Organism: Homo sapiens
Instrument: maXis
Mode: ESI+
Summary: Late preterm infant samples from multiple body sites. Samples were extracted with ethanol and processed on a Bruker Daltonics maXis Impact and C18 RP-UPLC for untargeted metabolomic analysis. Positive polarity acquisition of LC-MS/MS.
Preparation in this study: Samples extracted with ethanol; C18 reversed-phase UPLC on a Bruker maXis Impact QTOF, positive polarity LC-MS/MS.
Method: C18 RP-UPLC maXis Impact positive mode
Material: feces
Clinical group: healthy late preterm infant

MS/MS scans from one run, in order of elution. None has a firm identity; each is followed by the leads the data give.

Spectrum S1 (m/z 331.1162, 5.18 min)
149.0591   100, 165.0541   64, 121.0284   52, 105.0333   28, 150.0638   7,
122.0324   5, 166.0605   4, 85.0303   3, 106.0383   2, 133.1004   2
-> C18H19O6+; most likely C18H18O6 as [M+H]+. No structure assigned. (p = 0.77).
Structure candidates for C18H18O6 [M+H]+, most likely first: 0.16 O=C(OCCOCCOC(=O)c1ccc(O)cc1)c1ccccc1 (in silico); 0.03 O=C(OCCOCCOC(=O)c1ccccc1O)c1ccccc1 (in silico); 0.81 something else
Fragment ions: m/z 105.0333 C7H5O+; m/z 121.0284 C7H5O2+; m/z 149.0591 C9H9O2+ (C9H10O4 lost); m/z 165.0541 C9H9O3+ (C9H10O3 lost)

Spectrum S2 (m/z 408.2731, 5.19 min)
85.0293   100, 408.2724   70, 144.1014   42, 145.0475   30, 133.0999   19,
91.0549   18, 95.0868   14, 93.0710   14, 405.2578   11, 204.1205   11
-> Ion formula probably C23H38NO5+. A better scan would help confirm this. (p = 0.72).
Fragment ions: m/z 85.0293 C4H5O2+; m/z 91.0549 C7H7+; m/z 93.0710 C7H9+; m/z 95.0868 C7H11+; m/z 133.0999 C10H13+; m/z 144.1014 C7H14NO2+; m/z 408.2724 C23H38NO5+ precursor

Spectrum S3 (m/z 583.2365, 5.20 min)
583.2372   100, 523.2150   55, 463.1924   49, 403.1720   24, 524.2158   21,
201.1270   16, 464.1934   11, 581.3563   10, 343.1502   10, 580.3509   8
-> Ion formula probably C26H40NaO13+. (p = 0.58).
Fragment ions: m/z 343.1502 C18H24NaO5+; m/z 403.1720 C20H28NaO7+ (C6H12O6 lost); m/z 463.1924 C22H32NaO9+ (C4H8O4 lost); m/z 523.2150 C24H36NaO11+ (C2H4O2 lost); m/z 583.2372 C26H40NaO13+ precursor

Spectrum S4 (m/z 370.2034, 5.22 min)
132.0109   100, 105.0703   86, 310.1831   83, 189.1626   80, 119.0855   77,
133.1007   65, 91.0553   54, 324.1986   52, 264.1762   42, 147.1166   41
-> C19H32NO4S+; most likely C19H31NO4S as [M+H]+. No structure assigned. Likely class: Carboxylic acids and derivatives. (p = 0.90).
Fragment ions: m/z 91.0553 C7H7+; m/z 105.0703 C8H9+; m/z 119.0855 C9H11+; m/z 132.0109 C4H6NO2S+; m/z 133.1007 C10H13+; m/z 147.1166 C11H15+; m/z 189.1626 C14H21+ (C5H11NO4S lost); m/z 310.1831 C17H28NO2S+ (C2H4O2 lost); m/z 324.1986 C18H30NO2S+ (CH2O2 lost)

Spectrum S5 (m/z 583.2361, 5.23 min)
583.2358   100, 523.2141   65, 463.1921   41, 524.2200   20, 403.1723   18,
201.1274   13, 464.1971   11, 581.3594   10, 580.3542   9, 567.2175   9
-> Ion formula probably C26H40NaO13+. (p = 0.58).
Fragment ions: m/z 403.1723 C20H28NaO7+ (C6H12O6 lost); m/z 463.1921 C22H32NaO9+ (C4H8O4 lost); m/z 523.2141 C24H36NaO11+ (C2H4O2 lost); m/z 583.2358 C26H40NaO13+ precursor

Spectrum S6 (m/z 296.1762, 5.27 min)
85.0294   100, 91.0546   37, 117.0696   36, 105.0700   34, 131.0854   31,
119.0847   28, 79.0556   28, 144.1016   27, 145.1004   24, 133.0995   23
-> Low-mass fragments fit 85.0294 C4H5O2+, 79.0556 C6H7+.

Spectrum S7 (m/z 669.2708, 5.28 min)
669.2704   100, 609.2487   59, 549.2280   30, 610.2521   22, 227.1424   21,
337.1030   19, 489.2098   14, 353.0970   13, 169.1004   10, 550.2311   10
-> Ion formula probably C30H46NaO15+. A better scan would help confirm this. (p = 0.69).
Fragment ions: m/z 489.2098 C24H34NaO9+ (C6H12O6 lost); m/z 549.2280 C26H38NaO11+ (C4H8O4 lost); m/z 609.2487 C28H42NaO13+ (C2H4O2 lost); m/z 669.2704 C30H46NaO15+ precursor

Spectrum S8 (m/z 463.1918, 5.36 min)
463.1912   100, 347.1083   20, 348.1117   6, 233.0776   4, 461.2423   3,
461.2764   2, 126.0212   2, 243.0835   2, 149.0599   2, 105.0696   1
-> Ion formula probably C22H32NaO9+. A better scan would help confirm this. (p = 0.71).
Fragment ions: m/z 149.0599 C9H9O2+; m/z 233.0776 C11H14NaO4+; m/z 347.1083 C16H20NaO7+ (C6H12O2 lost); m/z 463.1912 C22H32NaO9+ precursor

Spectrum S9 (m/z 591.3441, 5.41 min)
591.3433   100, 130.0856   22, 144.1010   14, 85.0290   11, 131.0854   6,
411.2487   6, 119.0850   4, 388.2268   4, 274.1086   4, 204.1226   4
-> C32H51N2O6S+; most likely C32H50N2O6S as [M+H]+. No structure assigned. (p = 0.76).
Fragment ions: m/z 85.0290 C4H5O2+; m/z 119.0850 C9H11+; m/z 130.0856 C6H12NO2+; m/z 131.0854 C10H11+; m/z 144.1010 C7H14NO2+; m/z 204.1226 C9H18NO4+; m/z 591.3433 C32H51N2O6S+ precursor

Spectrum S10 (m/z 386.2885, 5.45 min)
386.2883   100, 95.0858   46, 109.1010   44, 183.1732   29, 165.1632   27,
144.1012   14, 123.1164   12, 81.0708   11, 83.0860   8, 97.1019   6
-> C21H40NO5+; most likely C21H39NO5 as [M+H]+. No structure assigned. (p = 0.85).
Fragment ions: m/z 81.0708 C6H9+; m/z 83.0860 C6H11+; m/z 95.0858 C7H11+; m/z 97.1019 C7H13+; m/z 109.1010 C8H13+; m/z 123.1164 C9H15+; m/z 144.1012 C7H14NO2+; m/z 165.1632 C12H21+; m/z 183.1732 C12H23O+; m/z 386.2883 C21H40NO5+ precursor

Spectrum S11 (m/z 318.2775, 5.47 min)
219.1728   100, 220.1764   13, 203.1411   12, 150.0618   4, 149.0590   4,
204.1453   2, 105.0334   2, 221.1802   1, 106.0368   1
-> Candidate ion formulas, none certain: C16H36N3O3+, score 0.22; C21H36NO+, score 0.20.

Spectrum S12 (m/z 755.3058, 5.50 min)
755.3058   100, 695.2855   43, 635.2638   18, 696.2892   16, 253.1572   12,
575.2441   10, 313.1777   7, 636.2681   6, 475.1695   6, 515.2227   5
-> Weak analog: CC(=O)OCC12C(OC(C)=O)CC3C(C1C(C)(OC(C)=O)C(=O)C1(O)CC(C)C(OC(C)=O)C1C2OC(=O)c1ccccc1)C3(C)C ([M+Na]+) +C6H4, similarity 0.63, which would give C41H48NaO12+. Precursor loses C2H4O2 to 695.2855, C6H12O6 to 575.2441.

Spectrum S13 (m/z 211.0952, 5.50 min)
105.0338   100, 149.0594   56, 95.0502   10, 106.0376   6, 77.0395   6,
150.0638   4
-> [M+H]+ of C11H14O4, probably 2-(2-Hydroxyethoxy)ethyl benzoate, O=C(OCCOCCO)c1ccccc1. (p = 0.75).
Structure candidates for C11H14O4 [M+H]+, most likely first: 0.75 2-(2-Hydroxyethoxy)ethyl benzoate, O=C(OCCOCCO)c1ccccc1; 0.25 something else
Fragment ions: m/z 77.0395 C6H5+ phenyl; m/z 95.0502 C6H7O+ (C5H8O3 lost); m/z 105.0338 C7H5O+ benzoyl; m/z 149.0594 C9H9O2+ (C2H6O2 lost)

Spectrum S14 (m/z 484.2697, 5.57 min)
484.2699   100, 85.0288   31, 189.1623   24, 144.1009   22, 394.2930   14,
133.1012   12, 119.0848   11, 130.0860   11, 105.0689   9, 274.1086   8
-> Unknown.

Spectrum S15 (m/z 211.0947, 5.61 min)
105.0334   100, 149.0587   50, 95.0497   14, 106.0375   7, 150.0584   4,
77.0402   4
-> [M+H]+ of C11H14O4, probably 2-(2-Hydroxyethoxy)ethyl benzoate, O=C(OCCOCCO)c1ccccc1. (p = 0.75).
Structure candidates for C11H14O4 [M+H]+, most likely first: 0.75 2-(2-Hydroxyethoxy)ethyl benzoate, O=C(OCCOCCO)c1ccccc1; 0.25 something else
Fragment ions: m/z 95.0497 C6H7O+ (C5H8O3 lost); m/z 105.0334 C7H5O+ benzoyl; m/z 149.0587 C9H9O2+ (C2H6O2 lost)

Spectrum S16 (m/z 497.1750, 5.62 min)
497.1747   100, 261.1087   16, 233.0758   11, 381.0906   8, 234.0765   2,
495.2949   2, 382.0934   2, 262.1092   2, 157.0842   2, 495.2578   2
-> Ion formula probably C25H30NaO9+. A better scan would help confirm this.

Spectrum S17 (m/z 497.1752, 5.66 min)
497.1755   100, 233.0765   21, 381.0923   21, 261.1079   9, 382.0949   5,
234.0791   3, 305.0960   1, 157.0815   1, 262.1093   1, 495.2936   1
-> Ion formula probably C25H30NaO9+. A better scan would help confirm this. (p = 0.72).
Fragment ions: m/z 261.1079 C13H18NaO4+; m/z 381.0923 C19H18NaO7+ (C6H12O2 lost); m/z 497.1755 C25H30NaO9+ precursor

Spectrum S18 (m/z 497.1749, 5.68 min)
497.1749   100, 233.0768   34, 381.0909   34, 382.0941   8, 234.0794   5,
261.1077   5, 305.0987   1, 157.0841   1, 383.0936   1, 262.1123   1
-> Ion formula probably C25H30NaO9+. A better scan would help confirm this.

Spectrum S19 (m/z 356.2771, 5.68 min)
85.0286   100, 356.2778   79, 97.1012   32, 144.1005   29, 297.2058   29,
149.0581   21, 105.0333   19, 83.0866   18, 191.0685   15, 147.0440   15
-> Ion formula probably C20H38NO4+. A better scan would help confirm this. (p = 0.76).
Fragment ions: m/z 83.0866 C6H11+; m/z 85.0286 C4H5O2+; m/z 97.1012 C7H13+; m/z 105.0333 C7H5O+; m/z 147.0440 C9H7O2+; m/z 297.2058 C17H29O4+ (C3H9N lost); m/z 356.2778 C20H38NO4+ precursor

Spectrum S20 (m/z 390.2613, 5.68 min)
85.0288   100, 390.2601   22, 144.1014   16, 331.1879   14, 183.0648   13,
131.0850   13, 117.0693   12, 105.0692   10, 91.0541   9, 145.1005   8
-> Ion formula probably C23H36NO4+. (p = 0.79).
Fragment ions: m/z 85.0288 C4H5O2+; m/z 91.0541 C7H7+; m/z 105.0692 C8H9+; m/z 117.0693 C9H9+; m/z 131.0850 C10H11+; m/z 144.1014 C7H14NO2+; m/z 145.1005 C11H13+; m/z 183.0648 C9H11O4+; m/z 331.1879 C20H27O4+ (C3H9N lost)

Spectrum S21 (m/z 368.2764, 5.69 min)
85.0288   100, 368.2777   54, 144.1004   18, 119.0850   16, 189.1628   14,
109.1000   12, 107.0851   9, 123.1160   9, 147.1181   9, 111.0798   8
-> Ion formula probably C21H38NO4+. A better scan would help confirm this. (p = 0.80).
Fragment ions: m/z 85.0288 C4H5O2+; m/z 107.0851 C8H11+; m/z 109.1000 C8H13+; m/z 111.0798 C7H11O+; m/z 119.0850 C9H11+; m/z 123.1160 C9H15+; m/z 147.1181 C11H15+; m/z 189.1628 C14H21+ (C7H17NO4 lost); m/z 368.2777 C21H38NO4+ precursor

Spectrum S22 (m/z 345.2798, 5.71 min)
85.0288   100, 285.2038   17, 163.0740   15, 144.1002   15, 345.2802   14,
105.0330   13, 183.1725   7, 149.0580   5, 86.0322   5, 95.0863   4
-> Ion formula probably C19H38NO4+. The selected precursor is its M+1 isotope peak. (p = 0.50)

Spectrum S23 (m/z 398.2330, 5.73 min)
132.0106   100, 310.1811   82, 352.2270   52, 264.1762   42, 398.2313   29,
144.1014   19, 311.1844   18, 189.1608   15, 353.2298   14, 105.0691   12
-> Precursor loses CH2O2 to 352.2270.

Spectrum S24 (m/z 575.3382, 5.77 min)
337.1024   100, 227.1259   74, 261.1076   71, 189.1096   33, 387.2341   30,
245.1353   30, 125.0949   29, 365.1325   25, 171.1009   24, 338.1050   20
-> Ion formula probably C29H51O11+. A better scan would help confirm this. Much of the strong signal is not assigned to this ion.

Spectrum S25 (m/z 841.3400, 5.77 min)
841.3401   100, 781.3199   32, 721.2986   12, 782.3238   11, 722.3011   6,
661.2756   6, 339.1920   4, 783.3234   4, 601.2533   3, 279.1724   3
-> Precursor loses C2H4O2 to 781.3199, C6H12O6 to 661.2756.

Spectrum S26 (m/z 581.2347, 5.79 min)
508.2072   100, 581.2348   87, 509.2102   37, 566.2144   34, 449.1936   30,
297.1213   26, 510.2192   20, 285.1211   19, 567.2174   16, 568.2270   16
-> Ion formula probably C33H33N4O6+. A better scan would help confirm this. (p = 0.86).
Fragment ions: m/z 285.1211 C11H17N4O5+; m/z 581.2348 C33H33N4O6+ precursor

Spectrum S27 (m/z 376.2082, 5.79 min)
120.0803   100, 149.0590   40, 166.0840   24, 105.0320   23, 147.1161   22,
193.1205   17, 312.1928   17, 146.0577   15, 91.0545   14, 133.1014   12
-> Precursor loses CH2O2 + H2O to 312.1928.

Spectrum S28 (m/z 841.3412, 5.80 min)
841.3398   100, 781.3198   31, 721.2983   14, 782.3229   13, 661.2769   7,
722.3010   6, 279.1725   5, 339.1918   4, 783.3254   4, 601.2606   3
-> Precursor loses C2H4O2 to 781.3198, C6H12O6 to 661.2769.

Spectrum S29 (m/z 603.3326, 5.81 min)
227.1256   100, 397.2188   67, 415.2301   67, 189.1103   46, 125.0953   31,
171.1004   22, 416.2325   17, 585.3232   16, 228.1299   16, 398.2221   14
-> Ion formula probably C30H51O12+. Another ion of the same compound would help confirm this.

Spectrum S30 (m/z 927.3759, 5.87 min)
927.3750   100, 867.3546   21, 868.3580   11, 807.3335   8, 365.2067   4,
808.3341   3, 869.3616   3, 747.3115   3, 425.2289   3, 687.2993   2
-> Precursor loses C2H4O2 to 867.3546, C6H12O6 to 747.3115.

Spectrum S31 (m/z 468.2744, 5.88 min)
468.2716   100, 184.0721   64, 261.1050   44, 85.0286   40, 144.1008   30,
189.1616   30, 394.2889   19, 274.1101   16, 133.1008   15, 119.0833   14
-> Likely the lipid PC 13:0 (C21H42NO8P, [M+H]+). A better scan would help confirm this. (p = 0.72).
Fragment ions: m/z 85.0286 C4H5O2+; m/z 133.1008 C10H13+; m/z 144.1008 C7H14NO2+; m/z 184.0721 C5H15NO4P+; m/z 468.2716 C21H43NO8P+ precursor

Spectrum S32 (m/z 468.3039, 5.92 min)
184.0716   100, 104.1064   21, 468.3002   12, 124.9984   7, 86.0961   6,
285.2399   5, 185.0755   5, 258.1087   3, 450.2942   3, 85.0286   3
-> Low-mass fragments fit 104.1064 C5H14NO+, 86.0961 C5H12N+. Often a marker: 104.1064 (choline); isomers are possible.

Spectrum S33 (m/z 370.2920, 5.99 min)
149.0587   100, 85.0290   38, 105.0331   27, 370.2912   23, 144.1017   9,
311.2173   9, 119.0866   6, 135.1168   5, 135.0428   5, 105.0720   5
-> A weak lead: CAR 14:1, C21H40NO4, [M]+. A better scan would help confirm this. (p = 0.56).
Fragment ions: m/z 85.0290 C4H5O2+; m/z 105.0331 C7H5O+; m/z 105.0720 C8H9+; m/z 119.0866 C9H11+; m/z 135.0428 C8H7O2+; m/z 135.1168 C10H15+; m/z 144.1017 C7H14NO2+; m/z 149.0587 C9H9O2+

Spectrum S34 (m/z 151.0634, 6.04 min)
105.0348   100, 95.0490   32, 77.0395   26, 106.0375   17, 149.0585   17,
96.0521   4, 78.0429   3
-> Composition C6H7N4O+; not identified further. A better scan would help confirm this. Much of the strong signal is not assigned to this ion.
